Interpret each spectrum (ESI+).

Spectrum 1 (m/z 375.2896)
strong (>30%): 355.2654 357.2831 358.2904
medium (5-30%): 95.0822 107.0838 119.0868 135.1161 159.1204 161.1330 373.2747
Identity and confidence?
Composition C24H39O3+; not identified further. Observed at 362 s.

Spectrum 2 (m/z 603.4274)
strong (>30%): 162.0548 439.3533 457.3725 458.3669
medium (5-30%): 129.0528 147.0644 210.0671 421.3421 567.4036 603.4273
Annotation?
Tentative composition C36H59O7+. This scan alone may not settle the call. Some main peaks are unassigned, so the spectrum may be mixed. Observed at 362 s.

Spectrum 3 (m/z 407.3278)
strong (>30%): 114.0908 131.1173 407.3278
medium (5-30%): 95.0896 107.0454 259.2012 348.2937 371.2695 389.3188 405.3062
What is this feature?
Tentative composition C24H43N2O3+. Observed at 365 s.

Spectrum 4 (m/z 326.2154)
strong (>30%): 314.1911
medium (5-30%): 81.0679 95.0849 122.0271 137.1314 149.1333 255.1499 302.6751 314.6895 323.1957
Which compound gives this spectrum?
Tentative composition C18H32NO2S+. Some main peaks are unassigned, so the spectrum may be mixed. Observed at 366 s.

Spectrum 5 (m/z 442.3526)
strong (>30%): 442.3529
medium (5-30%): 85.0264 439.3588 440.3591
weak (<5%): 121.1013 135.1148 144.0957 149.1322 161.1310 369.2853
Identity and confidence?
Tentative composition C25H48NO5+. This scan alone may not settle the call. Observed at 366 s.

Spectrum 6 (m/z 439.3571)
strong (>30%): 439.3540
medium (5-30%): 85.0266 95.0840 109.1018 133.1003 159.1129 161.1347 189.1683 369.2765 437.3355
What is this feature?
Tentative composition C30H47O2+. Observed at 366 s.

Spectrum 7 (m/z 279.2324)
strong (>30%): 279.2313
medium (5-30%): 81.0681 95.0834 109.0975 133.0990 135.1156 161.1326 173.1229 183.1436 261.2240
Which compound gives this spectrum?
Composition C18H31O2+; not identified further. Observed at 370 s.

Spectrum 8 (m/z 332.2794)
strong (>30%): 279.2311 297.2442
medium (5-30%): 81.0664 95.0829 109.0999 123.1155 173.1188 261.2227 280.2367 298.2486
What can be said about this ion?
Tentative composition C18H38NO4+. This ion alone may not settle the call. Observed at 370 s.

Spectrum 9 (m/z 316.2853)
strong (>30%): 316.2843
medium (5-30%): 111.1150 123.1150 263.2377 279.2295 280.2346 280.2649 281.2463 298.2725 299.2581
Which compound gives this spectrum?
Composition C18H38NO3+; not identified further. Observed at 374 s.

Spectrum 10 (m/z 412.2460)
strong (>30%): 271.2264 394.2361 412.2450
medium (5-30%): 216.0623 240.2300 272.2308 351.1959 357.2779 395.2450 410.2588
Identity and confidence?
Likely the lipid LPE 13:0 (C18H38NO7P, [M+H]+). Confidence 0.75. Observed at 374 s.
Peaks:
216.0623 C5H15NO6P+
271.2264 C16H31O3+
394.2361 C18H37NO6P+ (H2O lost)
412.2450 C18H39NO7P+ precursor

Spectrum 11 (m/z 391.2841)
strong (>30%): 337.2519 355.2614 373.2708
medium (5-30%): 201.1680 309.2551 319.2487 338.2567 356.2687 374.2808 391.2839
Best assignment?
Composition C24H39O4+; not identified further. This scan alone may not settle the call. Confidence 0.98. Observed at 374 s.
Peaks:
337.2519 C24H33O+ (3 H2O lost)
355.2614 C24H35O2+ (2 H2O lost)
356.2687 C24H36O2+•
374.2808 C24H38O3+•
391.2839 C24H39O4+ precursor

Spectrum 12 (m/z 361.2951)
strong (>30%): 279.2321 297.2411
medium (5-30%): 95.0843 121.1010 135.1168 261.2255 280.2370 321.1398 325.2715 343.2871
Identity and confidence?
Tentative composition C20H41O5+. This scan alone may not settle the call. Confidence 0.85. Observed at 374 s.
Structure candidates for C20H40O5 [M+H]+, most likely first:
ethyl 9,10,18-trihydroxyoctadecanoate, CCOC(=O)CCCCCCCC(O)C(O)CCCCCCCCO 0.15
12-ethoxy-9,13-dihydroxyoctadecanoic acid, CCCCCC(O)C(CCC(O)CCCCCCCC(=O)O)OCC 0.12
ethyl 2,2,3-trihydroxyoctadecanoate, CCCCCCCCCCCCCCCC(O)C(O)(O)C(=O)OCC 0.04
ethyl 9,10,12-trihydroxyoctadecanoate, CCCCCCC(O)CC(O)C(O)CCCCCCCC(=O)OCC 0.03
none of these 0.66
Peaks:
121.1010 C9H13+
135.1168 C10H15+
279.2321 C18H31O2+ (C2H10O3 lost)
297.2411 C18H33O3+ (C2H8O2 lost)
325.2715 C20H37O3+ (2 H2O lost)

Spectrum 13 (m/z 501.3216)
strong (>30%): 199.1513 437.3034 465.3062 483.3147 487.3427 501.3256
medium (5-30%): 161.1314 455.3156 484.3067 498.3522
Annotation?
Composition C30H45O6+; not identified further. Observed at 374 s.

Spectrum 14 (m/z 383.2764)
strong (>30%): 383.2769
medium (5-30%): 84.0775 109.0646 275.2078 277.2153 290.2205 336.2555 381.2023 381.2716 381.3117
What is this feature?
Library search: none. Formula: undetermined. Observed at 377 s.

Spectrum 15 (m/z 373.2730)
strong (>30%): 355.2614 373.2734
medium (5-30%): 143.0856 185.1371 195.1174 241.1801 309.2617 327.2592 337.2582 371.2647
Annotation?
Tentative composition C24H37O3+. May be an in-source fragment. Observed at 377 s.

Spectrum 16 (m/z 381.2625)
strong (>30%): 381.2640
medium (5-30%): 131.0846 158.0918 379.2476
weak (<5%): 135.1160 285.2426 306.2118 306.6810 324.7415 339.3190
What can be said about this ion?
Tentative composition C22H37O5+. This scan alone may not settle the call. Observed at 382 s.

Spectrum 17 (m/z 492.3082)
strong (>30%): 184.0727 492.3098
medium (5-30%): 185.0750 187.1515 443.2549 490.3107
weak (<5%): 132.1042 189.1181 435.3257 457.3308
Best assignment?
Likely the lipid LPC 16:2 (C24H46NO7P, [M+H]+). Confidence 0.75. Observed at 382 s.
Peaks:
184.0727 C5H15NO4P+
443.2549 C23H40O6P+ (CH7NO lost)
492.3098 C24H47NO7P+ precursor

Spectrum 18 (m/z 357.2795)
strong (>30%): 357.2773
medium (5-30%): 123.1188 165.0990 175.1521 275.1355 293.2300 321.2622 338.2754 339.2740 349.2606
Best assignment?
Composition C24H37O2+; not identified further. This scan alone may not settle the call. Some main peaks are unassigned, so the spectrum may be mixed. Observed at 383 s.

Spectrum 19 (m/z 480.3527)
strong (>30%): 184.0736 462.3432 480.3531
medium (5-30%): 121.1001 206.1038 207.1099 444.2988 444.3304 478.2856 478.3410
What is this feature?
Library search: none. Formula: undetermined. Losses from the precursor: 2 H2O to 444.3304. Observed at 383 s.

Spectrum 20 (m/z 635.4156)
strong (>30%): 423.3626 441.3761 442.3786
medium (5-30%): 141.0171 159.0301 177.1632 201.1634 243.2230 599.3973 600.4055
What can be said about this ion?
Composition C36H59O9+; not identified further. This scan alone may not settle the call. Confidence 0.97. Observed at 385 s.
Peaks:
141.0171 C6H5O4+
177.1632 C13H21+
201.1634 C15H21+
423.3626 C30H47O+

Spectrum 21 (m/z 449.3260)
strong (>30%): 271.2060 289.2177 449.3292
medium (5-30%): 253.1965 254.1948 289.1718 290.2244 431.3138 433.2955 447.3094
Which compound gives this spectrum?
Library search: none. Formula: undetermined. Losses from the precursor: H2O to 431.3138. Observed at 385 s.

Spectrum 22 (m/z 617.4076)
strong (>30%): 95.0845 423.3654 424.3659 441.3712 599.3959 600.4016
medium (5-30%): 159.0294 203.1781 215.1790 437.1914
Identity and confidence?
Tentative composition C36H57O8+. Confidence 0.86. Observed at 387 s.
Peaks:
95.0845 C7H11+
159.0294 C6H7O5+
203.1781 C15H23+
215.1790 C16H23+
441.3712 C30H49O2+
599.3959 C36H55O7+ (H2O lost)

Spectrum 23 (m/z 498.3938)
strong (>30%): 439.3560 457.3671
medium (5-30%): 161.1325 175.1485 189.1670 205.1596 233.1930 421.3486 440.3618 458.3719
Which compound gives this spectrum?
Tentative composition C32H52NO3+. Confidence 0.78. Observed at 388 s.
Peaks:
161.1325 C12H17+
175.1485 C13H19+
205.1596 C14H21O+
439.3560 C30H47O2+ (C2H5NO lost)
457.3671 C30H49O3+ (C2H3N lost)

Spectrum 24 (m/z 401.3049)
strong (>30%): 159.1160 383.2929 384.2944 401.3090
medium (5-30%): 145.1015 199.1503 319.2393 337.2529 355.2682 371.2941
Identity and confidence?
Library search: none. Formula: undetermined. Losses from the precursor: H2O to 383.2929, CH2O to 371.2941. By mass alone: 159.1160 C12H15+, 145.1015 C11H13+. Observed at 392 s.

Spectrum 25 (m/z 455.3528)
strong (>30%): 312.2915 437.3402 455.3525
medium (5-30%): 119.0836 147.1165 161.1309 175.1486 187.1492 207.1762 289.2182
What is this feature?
Composition C30H47O3+; not identified further. This scan alone may not settle the call. Observed at 393 s.

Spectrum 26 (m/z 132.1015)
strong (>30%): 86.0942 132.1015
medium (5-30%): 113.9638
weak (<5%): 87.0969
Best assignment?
Tentative composition C6H14NO2+. Observed at 394 s.

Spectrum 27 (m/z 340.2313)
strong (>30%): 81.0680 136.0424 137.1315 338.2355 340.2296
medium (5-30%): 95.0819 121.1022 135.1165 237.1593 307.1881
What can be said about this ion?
Composition C19H34NO2S+; not identified further. Observed at 396 s.

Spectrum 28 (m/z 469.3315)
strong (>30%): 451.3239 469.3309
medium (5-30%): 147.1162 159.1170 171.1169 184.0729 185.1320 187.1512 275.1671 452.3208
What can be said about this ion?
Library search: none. Formula: undetermined. By mass alone: 171.1169 C13H15+, 159.1170 C12H15+, 147.1162 C11H15+. Observed at 397 s.

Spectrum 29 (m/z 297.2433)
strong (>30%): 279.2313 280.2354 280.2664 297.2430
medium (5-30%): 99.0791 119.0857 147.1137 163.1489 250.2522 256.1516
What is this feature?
Ion C18H33O3+, likely [M+H]+ of C18H32O3; structure open. Observed at 397 s.

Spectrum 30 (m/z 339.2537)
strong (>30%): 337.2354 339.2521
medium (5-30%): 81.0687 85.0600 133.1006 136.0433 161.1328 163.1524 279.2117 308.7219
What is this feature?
Composition C20H35O4+; not identified further. Observed at 400 s.

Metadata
Organism: Mus musculus
Acquired on: maXis
Sample: extract: ethanol-water (9:1); time: 11 months; health: no IgA; strain: C57Bl/6; antibiotics: none; treatment: normal chow diet; genotype: Iga knockout; method: reverse phase C18, ESI positive, maXis Impact HD; material: feces
Data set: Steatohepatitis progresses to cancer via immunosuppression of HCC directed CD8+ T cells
